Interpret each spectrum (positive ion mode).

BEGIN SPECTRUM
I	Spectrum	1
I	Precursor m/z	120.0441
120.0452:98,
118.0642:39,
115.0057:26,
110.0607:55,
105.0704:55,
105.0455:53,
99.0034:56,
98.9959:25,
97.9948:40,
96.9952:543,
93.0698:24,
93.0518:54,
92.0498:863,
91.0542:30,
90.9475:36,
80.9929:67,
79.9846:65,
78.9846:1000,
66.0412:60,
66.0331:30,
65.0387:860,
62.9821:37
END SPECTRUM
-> Composition C7H6NO+; not identified further. tR 0.7 min.
Peak formulas, by exact mass: 120.0452 C7H6NO+ precursor; 92.0498 C6H6N+ (loss of CO); 65.0387 C5H5+ (loss of C2HNO)

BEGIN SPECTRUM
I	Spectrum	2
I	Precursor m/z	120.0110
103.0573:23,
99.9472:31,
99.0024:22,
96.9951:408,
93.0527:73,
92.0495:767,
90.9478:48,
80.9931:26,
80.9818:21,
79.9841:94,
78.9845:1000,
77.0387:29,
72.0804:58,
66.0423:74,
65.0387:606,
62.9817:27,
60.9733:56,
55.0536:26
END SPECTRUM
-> Ion formula probably C3H6NO2S+. Some main peaks are unassigned, so the spectrum may be mixed. tR 1.4 min.

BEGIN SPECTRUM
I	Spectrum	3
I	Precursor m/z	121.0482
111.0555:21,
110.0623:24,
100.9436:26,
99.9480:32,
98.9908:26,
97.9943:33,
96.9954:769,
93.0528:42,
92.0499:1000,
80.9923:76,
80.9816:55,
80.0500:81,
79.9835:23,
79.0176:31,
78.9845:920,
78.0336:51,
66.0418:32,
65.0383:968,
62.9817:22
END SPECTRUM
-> Formula: undetermined. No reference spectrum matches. tR 1.5 min.

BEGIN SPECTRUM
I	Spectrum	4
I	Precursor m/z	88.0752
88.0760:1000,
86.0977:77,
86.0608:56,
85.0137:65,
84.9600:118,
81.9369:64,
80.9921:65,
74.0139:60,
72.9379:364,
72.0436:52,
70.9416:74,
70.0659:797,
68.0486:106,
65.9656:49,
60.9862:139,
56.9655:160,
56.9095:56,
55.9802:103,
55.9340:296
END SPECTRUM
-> Likely formula C4H9NO ([M+H]+, ion C4H10NO+). tR 1.6 min.

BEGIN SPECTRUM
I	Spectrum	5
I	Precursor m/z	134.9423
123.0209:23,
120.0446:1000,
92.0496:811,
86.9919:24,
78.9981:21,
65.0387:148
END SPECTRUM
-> Formula: undetermined. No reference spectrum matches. tR 1.8 min.

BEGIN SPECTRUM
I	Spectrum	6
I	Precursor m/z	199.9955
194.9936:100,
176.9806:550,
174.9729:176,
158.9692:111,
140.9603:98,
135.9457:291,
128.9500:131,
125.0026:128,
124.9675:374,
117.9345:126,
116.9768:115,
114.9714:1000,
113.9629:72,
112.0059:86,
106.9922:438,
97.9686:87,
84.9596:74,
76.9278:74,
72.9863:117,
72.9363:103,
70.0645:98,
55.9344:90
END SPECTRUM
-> Reads as inorganic or metal-containing ion. tR 1.9 min.

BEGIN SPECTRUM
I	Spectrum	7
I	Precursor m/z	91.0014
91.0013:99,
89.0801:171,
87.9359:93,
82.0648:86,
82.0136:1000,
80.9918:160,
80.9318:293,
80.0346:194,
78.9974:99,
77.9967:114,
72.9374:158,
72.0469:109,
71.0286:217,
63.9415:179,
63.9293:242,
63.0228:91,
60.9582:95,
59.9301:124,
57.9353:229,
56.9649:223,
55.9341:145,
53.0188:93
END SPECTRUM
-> Formula: undetermined. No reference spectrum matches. tR 2.0 min.

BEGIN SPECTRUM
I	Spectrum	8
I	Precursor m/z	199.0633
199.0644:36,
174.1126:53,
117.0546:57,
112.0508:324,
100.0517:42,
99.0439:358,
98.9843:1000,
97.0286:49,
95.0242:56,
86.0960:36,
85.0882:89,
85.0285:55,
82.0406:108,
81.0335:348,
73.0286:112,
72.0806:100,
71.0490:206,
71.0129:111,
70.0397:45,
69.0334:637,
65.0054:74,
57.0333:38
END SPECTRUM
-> Low-mass fragments fit 112.0508 C4H6N3O+, 95.0242 C4H3N2O+, 81.0335 C5H5O+, 72.0806 C4H10N+. Formula: undetermined. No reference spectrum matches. tR 2.5 min.

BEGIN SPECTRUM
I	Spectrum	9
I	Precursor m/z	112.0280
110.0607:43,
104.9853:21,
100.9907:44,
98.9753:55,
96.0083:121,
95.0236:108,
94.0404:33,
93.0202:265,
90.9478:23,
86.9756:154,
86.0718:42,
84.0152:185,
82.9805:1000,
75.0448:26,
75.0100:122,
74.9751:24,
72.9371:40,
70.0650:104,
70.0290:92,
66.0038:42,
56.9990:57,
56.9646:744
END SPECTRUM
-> Low-mass fragments fit 96.0083 C4H2NO2+, 95.0236 C4H3N2O+, 70.0290 C3H4NO+. Formula: undetermined. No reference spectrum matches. tR 2.5 min.

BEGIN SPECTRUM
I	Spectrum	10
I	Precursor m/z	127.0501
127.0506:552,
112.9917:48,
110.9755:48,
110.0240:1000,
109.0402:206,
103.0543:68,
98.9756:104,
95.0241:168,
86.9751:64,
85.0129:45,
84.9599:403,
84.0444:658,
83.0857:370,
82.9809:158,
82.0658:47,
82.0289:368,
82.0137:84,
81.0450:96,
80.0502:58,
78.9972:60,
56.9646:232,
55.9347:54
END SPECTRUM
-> Likely formula C5H6N2O2 ([M+H]+, ion C5H7N2O2+). A better scan would help confirm this. tR 2.7 min.
Chance of each structure for C5H6N2O2 [M+H]+: 0.43 Thymine, Cc1cnc(O)nc1O; 0.04 6-methyl-1H-pyrimidine-2,4-dione, Cc1cc(=O)[nH]c(=O)[nH]1; 0.53 something else
Peak formulas, by exact mass: 127.0506 C5H7N2O2+ precursor; 110.0240 C5H4NO2+ (loss of NH3); 109.0402 C5H5N2O+ (loss of H2O); 95.0241 C4H3N2O+ (loss of CH4O); 84.0444 C4H6NO+ (loss of HNCO); 82.0289 C4H4NO+ (loss of CH3NO); 81.0450 C4H5N2+ (loss of CH2O2)

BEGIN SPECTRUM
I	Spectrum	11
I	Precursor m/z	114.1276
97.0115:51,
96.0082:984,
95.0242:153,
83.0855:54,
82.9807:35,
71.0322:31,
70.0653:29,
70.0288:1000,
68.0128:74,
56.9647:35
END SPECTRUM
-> Composition C7H16N+; not identified further. Some main peaks are unassigned, so the spectrum may be mixed. tR 2.7 min.

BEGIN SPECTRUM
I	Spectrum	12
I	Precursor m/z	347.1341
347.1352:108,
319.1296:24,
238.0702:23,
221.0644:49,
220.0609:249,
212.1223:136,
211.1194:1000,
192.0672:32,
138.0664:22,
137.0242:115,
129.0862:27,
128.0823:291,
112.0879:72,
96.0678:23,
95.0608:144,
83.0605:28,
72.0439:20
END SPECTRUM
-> Likely formula C16H18N4O5 ([M+H]+, ion C16H19N4O5+). Likely class: Carboxylic acids and derivatives. tR 2.8 min.
Chance of each structure for C16H18N4O5 [M+H]+: 0.30 CC1OC(c2cccc(O)c2O)=NC1C(=O)N(O)CCc1c[nH]cn1; 0.23 OPV, CC1ON(CCc2cnc[nH]2)C(=O)C1NC(=O)c1cccc(O)c1O; 0.47 something else
Peak formulas, by exact mass: 347.1352 C16H19N4O5+ precursor; 220.0609 C11H10NO4+; 211.1194 C9H15N4O2+; 137.0242 C7H5O3+; 128.0823 C5H10N3O+; 112.0879 C5H10N3+; 95.0608 C5H7N2+

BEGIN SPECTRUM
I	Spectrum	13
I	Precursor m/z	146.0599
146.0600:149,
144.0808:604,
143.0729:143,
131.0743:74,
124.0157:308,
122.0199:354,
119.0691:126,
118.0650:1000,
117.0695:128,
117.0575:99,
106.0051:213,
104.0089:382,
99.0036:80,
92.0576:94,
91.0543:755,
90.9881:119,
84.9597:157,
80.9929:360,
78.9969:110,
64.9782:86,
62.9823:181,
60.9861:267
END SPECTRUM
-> Composition C9H8NO+; not identified further. May be an in-source fragment. Some main peaks are unassigned, so the spectrum may be mixed. tR 3.0 min.

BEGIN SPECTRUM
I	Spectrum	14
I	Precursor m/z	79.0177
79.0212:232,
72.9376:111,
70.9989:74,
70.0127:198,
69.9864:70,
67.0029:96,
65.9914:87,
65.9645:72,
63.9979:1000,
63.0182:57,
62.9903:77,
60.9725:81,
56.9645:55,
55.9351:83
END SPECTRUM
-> Ion formula probably C5H3O+. This ion alone may not settle the call. Some main peaks are unassigned, so the spectrum may be mixed. tR 3.1 min.

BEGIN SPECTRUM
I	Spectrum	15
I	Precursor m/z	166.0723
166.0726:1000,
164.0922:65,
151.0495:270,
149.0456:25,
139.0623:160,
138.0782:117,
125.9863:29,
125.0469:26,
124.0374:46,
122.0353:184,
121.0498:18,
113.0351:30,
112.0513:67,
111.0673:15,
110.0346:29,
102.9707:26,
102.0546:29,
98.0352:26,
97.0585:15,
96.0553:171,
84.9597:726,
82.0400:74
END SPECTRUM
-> Likely formula C6H7N5O ([M+H]+, ion C6H8N5O+). Likely class: Imidazopyrimidines. tR 3.8 min.
Peak formulas, by exact mass: 166.0726 C6H8N5O+ precursor; 151.0495 C5H5N5O+•; 139.0623 C5H7N4O+ (loss of HCN); 138.0782 C5H8N5+ (loss of CO); 122.0353 C5H4N3O+ (loss of CH4N2); 112.0513 C4H6N3O+ (loss of C2H2N2); 110.0346 C4H4N3O+ (loss of C2H4N2); 96.0553 C4H6N3+ (loss of C2H2N2O); 82.0400 C3H4N3+ (loss of C3H4N2O)

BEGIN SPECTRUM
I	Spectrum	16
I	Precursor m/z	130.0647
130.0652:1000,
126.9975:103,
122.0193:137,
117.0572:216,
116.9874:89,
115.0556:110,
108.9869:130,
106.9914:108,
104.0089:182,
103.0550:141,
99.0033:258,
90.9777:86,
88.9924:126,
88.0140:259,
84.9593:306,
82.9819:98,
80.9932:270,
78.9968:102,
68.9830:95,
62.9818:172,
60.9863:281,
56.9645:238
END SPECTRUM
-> Composition C9H8N+; not identified further. May be an in-source fragment. Some main peaks are unassigned, so the spectrum may be mixed. tR 4.0 min.

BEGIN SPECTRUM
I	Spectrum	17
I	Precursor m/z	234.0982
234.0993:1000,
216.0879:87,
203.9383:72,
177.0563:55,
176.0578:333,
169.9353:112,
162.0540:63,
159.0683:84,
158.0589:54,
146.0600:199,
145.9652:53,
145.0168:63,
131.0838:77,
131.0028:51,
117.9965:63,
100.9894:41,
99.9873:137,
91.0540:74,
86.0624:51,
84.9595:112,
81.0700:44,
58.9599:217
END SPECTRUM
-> Ion formula probably C10H12N5O2+. tR 4.0 min.

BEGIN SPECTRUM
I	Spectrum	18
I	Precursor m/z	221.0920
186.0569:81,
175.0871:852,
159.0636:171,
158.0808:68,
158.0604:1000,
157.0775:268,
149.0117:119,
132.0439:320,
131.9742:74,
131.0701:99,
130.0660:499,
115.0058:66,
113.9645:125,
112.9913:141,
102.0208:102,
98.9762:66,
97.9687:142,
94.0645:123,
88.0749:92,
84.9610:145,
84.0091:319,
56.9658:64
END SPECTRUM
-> Likely formula C11H12N2O3 ([M+H]+, ion C11H13N2O3+). tR 4.5 min.
Chance of each structure for C11H12N2O3 [M+H]+: 0.18 2-hydroxy-tryptophan, NC(Cc1c(O)[nH]c2ccccc12)C(=O)O; 0.09 Oxindolylalanine, NC(CC1C(=O)Nc2ccccc21)C(=O)O; 0.03 2-amino-3-(5-oxo-2,3-dihydroindol-3-yl)propanoic acid, NC(CC1CN=C2C=CC(=O)C=C21)C(=O)O; 0.70 something else
Peak formulas, by exact mass: 175.0871 C10H11N2O+ (loss of CH2O2); 158.0604 C10H8NO+ (loss of CH5NO2); 132.0439 C8H6NO+ (loss of C3H7NO2); 130.0660 C9H8N+ (loss of C2H5NO3); 94.0645 C6H8N+; 84.0091 C3H2NO2+

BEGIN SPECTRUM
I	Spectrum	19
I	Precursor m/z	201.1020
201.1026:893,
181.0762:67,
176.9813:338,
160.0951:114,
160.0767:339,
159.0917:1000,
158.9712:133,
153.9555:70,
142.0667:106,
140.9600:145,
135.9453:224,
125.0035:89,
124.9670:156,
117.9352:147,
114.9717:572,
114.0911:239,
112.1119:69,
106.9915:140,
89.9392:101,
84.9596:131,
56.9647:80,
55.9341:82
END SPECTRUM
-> Ion formula probably C12H13N2O+. tR 4.5 min.

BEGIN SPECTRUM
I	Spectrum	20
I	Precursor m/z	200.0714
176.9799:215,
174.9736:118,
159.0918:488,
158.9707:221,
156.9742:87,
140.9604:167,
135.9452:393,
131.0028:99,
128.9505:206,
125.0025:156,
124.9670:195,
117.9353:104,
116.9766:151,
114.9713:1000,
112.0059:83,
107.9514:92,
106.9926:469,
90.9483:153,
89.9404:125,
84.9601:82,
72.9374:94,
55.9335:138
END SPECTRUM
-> Formula: undetermined. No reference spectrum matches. tR 4.7 min.

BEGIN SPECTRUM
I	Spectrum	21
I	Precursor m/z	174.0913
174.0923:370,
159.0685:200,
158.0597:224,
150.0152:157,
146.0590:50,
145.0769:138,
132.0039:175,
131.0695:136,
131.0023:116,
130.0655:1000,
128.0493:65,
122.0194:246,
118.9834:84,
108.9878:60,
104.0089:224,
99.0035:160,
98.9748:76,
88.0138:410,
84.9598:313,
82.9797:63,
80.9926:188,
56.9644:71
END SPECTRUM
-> Ion formula probably C11H12NO+. Some main peaks are unassigned, so the spectrum may be mixed. tR 4.8 min.

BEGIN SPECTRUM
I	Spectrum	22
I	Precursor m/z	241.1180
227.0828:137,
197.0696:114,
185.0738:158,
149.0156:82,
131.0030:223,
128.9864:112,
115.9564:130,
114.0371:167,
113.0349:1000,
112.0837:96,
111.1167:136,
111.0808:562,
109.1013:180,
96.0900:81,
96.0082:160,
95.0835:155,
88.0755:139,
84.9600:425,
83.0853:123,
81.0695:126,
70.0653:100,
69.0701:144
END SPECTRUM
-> Ion formula probably C11H17N2O4+. tR 5.0 min.
Peak formulas, by exact mass: 113.0349 C4H5N2O2+; 111.1167 C8H15+; 111.0808 C7H11O+; 109.1013 C8H13+; 96.0082 C4H2NO2+; 88.0755 C4H10NO+; 83.0853 C6H11+; 81.0695 C6H9+; 70.0653 C4H8N+; 69.0701 C5H9+

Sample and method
Source: Pseudomonas fluorescens
Mass spectrometer: maXis
Preparation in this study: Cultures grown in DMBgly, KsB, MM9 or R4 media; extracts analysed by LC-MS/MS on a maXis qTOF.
Run details: medium: DMBgly; strain: Pf0-1 LK194 Gac+
Dataset: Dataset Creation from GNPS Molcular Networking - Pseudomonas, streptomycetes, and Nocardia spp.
